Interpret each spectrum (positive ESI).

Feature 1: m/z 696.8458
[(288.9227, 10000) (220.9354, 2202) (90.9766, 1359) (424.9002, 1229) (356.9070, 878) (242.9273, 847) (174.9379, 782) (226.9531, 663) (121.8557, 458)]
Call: Likely inorganic or metal-containing ion. Confidence 0.80. tR 0.7 min.

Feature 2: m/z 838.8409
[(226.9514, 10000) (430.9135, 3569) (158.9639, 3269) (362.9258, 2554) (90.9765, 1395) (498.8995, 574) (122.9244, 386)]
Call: Probably not a sample metabolite as such: salt cluster ion, C12H12O24Na13+. A better scan would help confirm this. Confidence 0.70. tR 0.8 min.

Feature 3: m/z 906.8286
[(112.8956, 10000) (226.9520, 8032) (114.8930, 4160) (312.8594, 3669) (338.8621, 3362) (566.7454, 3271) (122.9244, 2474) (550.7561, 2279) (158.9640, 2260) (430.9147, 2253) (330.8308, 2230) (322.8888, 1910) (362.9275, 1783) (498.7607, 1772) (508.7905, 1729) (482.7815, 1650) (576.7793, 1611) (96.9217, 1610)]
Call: Probably not a sample metabolite as such: salt cluster ion, C13H13O26Na14+. A better scan would help confirm this. Confidence 0.88. tR 0.8 min.

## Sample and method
Organism or sample type: Escherichia coli
MS platform: Orbitrap ID-X
Sample: method: Orbitrap ID-X LC-MS/MS; extract: butanol
Project: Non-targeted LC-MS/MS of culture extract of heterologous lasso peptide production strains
